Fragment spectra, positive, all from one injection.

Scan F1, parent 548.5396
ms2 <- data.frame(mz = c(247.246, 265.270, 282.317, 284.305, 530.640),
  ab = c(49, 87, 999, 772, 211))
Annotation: Composition C36H70NO2+; not identified further. This scan alone may not settle the call. Observed at 64.6 min.

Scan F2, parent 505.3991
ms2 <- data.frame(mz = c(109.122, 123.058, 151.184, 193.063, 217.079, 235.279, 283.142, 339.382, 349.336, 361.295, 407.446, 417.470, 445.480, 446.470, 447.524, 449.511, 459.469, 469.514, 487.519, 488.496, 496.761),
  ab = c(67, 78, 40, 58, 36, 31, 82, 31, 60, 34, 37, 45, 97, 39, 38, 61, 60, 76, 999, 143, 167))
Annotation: Ion formula probably C30H53N2O4+. This scan alone may not settle the call. Observed at 64.7 min.

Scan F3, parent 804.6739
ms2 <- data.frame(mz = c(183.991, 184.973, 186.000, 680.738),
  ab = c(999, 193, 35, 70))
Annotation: Ion formula probably C46H93NO7P+. The selected precursor is its M+2 isotope peak. Confidence 0.70. Observed at 64.8 min.

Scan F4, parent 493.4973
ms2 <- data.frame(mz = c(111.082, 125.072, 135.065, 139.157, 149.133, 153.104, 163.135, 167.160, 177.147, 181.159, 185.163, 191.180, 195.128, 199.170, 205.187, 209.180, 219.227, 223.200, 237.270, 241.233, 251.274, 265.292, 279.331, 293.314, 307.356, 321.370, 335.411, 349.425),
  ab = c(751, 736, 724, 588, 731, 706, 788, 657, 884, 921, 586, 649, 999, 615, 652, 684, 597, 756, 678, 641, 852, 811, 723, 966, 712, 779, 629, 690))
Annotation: Ion formula probably C33H65O2+. This scan alone may not settle the call. Much of the strong signal is not assigned to this ion. Observed at 64.8 min.

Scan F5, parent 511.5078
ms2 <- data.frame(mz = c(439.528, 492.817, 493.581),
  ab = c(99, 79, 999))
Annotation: Composition C33H67O3+; not identified further. This scan alone may not settle the call. Much of the strong signal is not assigned to this ion. Observed at 64.9 min.

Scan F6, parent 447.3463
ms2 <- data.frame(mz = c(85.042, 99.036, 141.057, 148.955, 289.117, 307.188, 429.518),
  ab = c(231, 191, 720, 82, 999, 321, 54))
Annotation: Ion formula probably C28H47O4+. This scan alone may not settle the call. Much of the strong signal is not assigned to this ion. Observed at 64.9 min.

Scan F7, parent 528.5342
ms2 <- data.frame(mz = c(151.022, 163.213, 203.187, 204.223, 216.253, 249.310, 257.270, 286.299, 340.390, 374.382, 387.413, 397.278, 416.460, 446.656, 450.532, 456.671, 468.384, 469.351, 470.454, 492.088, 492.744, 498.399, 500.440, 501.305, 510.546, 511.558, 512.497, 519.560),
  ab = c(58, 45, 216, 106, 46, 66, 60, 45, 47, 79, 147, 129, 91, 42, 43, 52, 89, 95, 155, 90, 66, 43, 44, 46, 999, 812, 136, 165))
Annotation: Ion formula probably C33H70NO3+. This scan alone may not settle the call. Much of the strong signal is not assigned to this ion. Observed at 64.9 min.

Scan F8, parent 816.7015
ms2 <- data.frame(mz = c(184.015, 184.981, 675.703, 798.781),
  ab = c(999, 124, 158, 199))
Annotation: Tentatively the lipid SM 42:1;O2 (C47H95N2O6P, [M+H]+). The selected precursor is its M+1 isotope peak. Confidence 0.55. Observed at 64.9 min.

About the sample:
Sample origin: Homo sapiens
Mass spectrometer: LTQ Orbitrap Velos
Sample: time: 12 hours; treatment: icMERS-CoV infection; material: Calu-3 2B4 cells; method: lipidomics, positive mode
Study: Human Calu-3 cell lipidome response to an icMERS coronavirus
